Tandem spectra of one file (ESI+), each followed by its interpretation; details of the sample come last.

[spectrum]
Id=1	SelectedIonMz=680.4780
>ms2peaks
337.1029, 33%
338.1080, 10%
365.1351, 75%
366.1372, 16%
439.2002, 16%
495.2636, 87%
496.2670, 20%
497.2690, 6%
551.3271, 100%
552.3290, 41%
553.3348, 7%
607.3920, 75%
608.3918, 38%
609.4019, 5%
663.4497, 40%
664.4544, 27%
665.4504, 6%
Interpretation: Likely Tris(2,4-di-tert-butylphenyl)phosphate, CC(C)(C)c1ccc(OP(=O)(Oc2ccc(C(C)(C)C)cc2C(C)(C)C)Oc2ccc(C(C)(C)C)cc2C(C)(C)C)c(C(C)(C)C)c1 (C42H63O4P, [M+NH4]+). Likely class: Organic phosphoric acids and derivatives. This scan alone may not settle the call. Observed at 12.6 min.
Ranked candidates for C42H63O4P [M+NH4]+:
Tris(2,4-di-tert-butylphenyl)phosphate, CC(C)(C)c1ccc(OP(=O)(Oc2ccc(C(C)(C)C)cc2C(C)(C)C)Oc2ccc(C(C)(C)C)cc2C(C)(C)C)c(C(C)(C)C)c1 (0.75)
other (0.25)
Peak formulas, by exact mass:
m/z 439.2002 C26H32O4P+
m/z 495.2636 C30H40O4P+
m/z 551.3271 C34H48O4P+
m/z 607.3920 C38H56O4P+
m/z 609.4019 C38H58O4P+
m/z 663.4497 C42H64O4P+

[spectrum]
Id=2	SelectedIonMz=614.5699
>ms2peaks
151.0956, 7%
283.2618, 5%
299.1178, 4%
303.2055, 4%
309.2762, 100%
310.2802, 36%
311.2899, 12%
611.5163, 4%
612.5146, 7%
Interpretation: Best ion formula, uncertain: C37H76NO5+. Observed at 12.7 min.

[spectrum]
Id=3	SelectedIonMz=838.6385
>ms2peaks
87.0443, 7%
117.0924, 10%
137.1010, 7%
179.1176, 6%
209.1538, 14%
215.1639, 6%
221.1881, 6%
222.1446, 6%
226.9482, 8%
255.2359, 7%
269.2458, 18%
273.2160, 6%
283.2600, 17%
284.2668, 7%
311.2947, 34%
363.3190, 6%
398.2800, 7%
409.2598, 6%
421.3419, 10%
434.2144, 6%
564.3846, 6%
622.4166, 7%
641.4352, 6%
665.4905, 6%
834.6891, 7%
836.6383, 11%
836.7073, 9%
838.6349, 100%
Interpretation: Best ion formula, uncertain: C46H89NNaO10+. This ion alone may not settle the call. Observed at 12.7 min.

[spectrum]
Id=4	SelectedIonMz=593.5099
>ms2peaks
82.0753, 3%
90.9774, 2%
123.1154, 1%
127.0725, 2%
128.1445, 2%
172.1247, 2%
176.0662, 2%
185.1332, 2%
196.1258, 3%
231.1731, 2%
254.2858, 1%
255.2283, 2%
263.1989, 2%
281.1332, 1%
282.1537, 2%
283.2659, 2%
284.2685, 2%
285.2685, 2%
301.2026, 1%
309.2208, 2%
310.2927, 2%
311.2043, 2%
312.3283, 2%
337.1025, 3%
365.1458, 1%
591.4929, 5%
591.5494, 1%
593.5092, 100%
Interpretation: Best ion formula, uncertain: C35H70NaO5+. This ion alone may not settle the call. Observed at 12.8 min.

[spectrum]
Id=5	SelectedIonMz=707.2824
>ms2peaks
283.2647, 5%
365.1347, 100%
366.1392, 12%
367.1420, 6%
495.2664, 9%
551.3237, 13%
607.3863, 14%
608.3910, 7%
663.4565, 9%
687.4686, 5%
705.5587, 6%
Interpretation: Best ion formula, uncertain: C40H44NaO10+. This scan alone may not settle the call. Observed at 12.8 min.
Peak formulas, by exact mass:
m/z 365.1347 C20H22NaO5+

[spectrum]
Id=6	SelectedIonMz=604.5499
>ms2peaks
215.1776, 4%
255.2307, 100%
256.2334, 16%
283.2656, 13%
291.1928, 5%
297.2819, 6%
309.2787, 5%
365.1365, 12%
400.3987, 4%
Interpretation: Best ion formula, uncertain: C35H74NO6+. Observed at 12.8 min.
Ranked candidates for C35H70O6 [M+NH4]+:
CCCCCCCCCCCCCOCCOCCOCCOCCOC(=O)CCCCCCCCCCCCC (in silico) (0.17)
other (0.83)
Peak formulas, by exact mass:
m/z 255.2307 C16H31O2+
m/z 309.2787 C20H37O2+

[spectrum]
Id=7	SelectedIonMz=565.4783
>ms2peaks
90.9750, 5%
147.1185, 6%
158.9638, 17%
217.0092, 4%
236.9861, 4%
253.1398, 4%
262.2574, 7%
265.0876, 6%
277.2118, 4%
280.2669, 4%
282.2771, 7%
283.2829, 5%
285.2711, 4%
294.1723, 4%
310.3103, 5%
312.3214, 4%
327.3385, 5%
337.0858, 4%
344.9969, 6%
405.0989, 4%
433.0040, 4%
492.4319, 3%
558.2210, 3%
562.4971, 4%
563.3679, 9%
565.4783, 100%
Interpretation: Best ion formula, uncertain: C33H66NaO5+. This ion alone may not settle the call. Observed at 12.8 min.

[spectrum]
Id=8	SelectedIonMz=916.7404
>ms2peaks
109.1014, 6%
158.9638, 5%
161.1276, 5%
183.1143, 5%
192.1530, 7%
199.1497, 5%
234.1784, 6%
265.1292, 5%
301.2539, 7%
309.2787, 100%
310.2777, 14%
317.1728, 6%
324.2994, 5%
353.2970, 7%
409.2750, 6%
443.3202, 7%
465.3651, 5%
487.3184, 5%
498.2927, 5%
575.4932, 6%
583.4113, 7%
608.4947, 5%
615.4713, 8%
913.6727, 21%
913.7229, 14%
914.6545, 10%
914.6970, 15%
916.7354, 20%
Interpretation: Best ion formula, uncertain: C59H98NO6+. Observed at 12.8 min.
Peak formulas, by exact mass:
m/z 109.1014 C8H13+
m/z 309.2787 C20H37O2+
m/z 317.1728 C19H25O4+
m/z 487.3184 C33H43O3+
m/z 916.7354 precursor

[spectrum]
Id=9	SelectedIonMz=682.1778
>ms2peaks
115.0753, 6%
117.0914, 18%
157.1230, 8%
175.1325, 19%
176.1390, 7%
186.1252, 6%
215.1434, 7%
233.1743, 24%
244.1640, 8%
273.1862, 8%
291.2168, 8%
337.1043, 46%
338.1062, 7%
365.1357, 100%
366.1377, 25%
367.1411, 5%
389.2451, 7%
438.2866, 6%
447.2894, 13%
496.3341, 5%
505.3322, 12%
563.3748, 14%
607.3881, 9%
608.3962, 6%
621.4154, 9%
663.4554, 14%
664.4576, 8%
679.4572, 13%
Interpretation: Fragments with one fitting formula: 117.0914 C6H13O2+, 115.0753 C6H11O2+. Formula: undetermined. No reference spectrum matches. Observed at 12.9 min.

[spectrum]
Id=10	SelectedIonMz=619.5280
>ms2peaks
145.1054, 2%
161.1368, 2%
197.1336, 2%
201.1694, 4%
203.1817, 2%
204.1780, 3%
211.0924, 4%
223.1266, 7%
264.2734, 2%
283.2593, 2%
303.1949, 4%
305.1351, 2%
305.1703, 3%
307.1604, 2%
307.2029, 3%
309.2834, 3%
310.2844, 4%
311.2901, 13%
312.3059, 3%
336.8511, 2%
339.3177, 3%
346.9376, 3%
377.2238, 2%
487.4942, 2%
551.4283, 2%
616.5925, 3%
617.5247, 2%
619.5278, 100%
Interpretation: Best ion formula, uncertain: C39H71O5+. This scan alone may not settle the call. Observed at 12.9 min.

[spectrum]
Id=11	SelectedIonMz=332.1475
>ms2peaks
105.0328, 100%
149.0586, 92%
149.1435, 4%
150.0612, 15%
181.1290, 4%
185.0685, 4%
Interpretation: [M+NH4]+ of C18H18O5; probably Diethylene glycol dibenzoate, O=C(OCCOCCOC(=O)c1ccccc1)c1ccccc1 or a near isomer. Observed at 13.0 min.
Ranked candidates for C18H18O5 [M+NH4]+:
Diethylene glycol dibenzoate, O=C(OCCOCCOC(=O)c1ccccc1)c1ccccc1 (0.47)
other (0.53)
Peak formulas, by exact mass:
m/z 105.0328 C7H5O+
m/z 149.0586 C9H9O2+

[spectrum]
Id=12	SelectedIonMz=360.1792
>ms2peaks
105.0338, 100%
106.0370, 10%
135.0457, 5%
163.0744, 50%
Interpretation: Best ion formula, uncertain: C20H26NO5+. Observed at 13.0 min.
Ranked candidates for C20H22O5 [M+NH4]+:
Di(propylene glycol) dibenzoate, CC(COCC(C)OC(=O)c1ccccc1)OC(=O)c1ccccc1 (0.29)
2-(2-benzoyloxypropoxy)propyl benzoate, CC(COC(=O)c1ccccc1)OCC(C)OC(=O)c1ccccc1 (0.19)
2-(1-benzoyloxypropan-2-yloxy)propyl benzoate, CC(COC(=O)c1ccccc1)OC(C)COC(=O)c1ccccc1 (0.06)
3-(3-benzoyloxypropoxy)propyl benzoate, O=C(OCCCOCCCOC(=O)c1ccccc1)c1ccccc1 (0.04)
other (0.42)
Peak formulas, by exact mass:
m/z 105.0338 C7H5O+
m/z 163.0744 C10H11O2+

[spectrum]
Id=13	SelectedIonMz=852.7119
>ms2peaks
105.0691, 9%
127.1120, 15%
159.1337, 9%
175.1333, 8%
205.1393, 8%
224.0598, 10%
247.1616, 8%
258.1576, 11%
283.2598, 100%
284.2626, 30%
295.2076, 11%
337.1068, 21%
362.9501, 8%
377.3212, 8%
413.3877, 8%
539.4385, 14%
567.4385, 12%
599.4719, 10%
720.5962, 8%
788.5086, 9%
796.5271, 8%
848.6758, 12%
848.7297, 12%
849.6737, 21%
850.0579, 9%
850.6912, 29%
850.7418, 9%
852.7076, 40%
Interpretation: Fragments with one fitting formula: 127.1120 C8H15O+, 105.0691 C8H9+. Formula: undetermined. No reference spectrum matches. Observed at 13.0 min.

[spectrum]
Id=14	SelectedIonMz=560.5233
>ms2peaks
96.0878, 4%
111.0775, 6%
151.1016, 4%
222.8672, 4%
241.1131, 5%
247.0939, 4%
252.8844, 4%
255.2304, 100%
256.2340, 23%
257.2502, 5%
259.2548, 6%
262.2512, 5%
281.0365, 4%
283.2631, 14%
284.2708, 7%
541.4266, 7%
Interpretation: Ion C33H70NO5+, likely [M+NH4]+ of C33H66O5; structure open. This scan alone may not settle the call. Observed at 13.0 min.
Peak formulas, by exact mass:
m/z 255.2304 C16H31O2+
m/z 262.2512 C18H32N+
m/z 283.2631 C18H35O2+

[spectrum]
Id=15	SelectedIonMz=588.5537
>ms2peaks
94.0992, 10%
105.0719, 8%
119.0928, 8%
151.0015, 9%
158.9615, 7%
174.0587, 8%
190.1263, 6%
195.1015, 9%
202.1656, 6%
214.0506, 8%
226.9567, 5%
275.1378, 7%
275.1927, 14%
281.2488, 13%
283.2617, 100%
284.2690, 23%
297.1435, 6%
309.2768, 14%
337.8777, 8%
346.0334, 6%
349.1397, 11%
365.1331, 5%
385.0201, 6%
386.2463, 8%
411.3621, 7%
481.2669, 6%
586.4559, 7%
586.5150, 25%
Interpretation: Candidate ion formulas, none certain: C35H74NO5+, score 0.30. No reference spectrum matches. Observed at 13.1 min.

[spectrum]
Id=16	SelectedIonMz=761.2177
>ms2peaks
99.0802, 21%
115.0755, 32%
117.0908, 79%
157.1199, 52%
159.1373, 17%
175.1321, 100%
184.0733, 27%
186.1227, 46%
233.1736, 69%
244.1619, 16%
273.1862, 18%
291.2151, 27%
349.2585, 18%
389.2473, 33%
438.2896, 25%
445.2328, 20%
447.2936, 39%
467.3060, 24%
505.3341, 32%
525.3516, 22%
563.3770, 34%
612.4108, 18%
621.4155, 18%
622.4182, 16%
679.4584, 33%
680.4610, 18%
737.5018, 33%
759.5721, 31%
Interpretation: Fragments with one fitting formula: 117.0908 C6H13O2+, 115.0755 C6H11O2+, 99.0802 C6H11O+. Formula: undetermined. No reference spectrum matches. Observed at 13.1 min.

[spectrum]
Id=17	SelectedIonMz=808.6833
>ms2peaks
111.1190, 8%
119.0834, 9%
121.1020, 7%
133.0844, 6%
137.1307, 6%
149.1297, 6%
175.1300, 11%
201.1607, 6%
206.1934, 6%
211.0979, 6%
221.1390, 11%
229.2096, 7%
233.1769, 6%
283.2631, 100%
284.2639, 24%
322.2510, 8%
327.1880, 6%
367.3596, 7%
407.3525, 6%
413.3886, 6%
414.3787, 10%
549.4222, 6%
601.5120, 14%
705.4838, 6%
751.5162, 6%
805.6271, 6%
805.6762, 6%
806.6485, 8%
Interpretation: Tentatively CCCCCCCCCCCCCCCC(=O)OCCOCCOCCOCCOCCOCCOCCOCCOCCCCCCCCCCCCC or a related isomer (C45H90O10, [M+NH4]+). This scan alone may not settle the call. Observed at 13.1 min.
Ranked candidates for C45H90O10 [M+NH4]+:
CCCCCCCCCCCCCCCC(=O)OCCOCCOCCOCCOCCOCCOCCOCCOCCCCCCCCCCCCC (0.70)
other (0.30)
Peak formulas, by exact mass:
m/z 283.2631 C18H35O2+
m/z 322.2510 C23H32N+
m/z 407.3525 C26H47O3+

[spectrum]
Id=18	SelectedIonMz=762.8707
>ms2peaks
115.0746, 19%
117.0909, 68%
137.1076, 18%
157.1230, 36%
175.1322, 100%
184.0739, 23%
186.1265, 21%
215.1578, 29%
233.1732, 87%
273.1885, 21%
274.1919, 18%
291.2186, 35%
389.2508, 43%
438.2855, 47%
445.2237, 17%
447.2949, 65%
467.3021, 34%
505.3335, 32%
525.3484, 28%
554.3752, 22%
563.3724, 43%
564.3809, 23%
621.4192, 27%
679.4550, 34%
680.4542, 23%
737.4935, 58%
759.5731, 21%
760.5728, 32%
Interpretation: Fragments with one fitting formula: 137.1076 C8H13N2+, 117.0909 C6H13O2+. Formula: undetermined. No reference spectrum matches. Observed at 13.1 min.

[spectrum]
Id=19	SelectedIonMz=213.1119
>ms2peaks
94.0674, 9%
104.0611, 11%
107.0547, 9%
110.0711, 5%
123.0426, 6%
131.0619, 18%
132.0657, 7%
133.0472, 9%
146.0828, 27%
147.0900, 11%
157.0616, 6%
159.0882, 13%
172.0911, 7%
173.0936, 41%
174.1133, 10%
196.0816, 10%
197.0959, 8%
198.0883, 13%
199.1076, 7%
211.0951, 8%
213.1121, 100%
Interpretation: Best ion formula, uncertain: C12H13N4+. This scan alone may not settle the call. Observed at 13.2 min.

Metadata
Species: Homo sapiens
Mass spectrometer: maXis
Study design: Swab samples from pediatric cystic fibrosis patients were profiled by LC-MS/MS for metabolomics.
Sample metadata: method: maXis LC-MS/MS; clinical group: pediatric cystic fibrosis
Project: Pediatric CF samples
MassIVE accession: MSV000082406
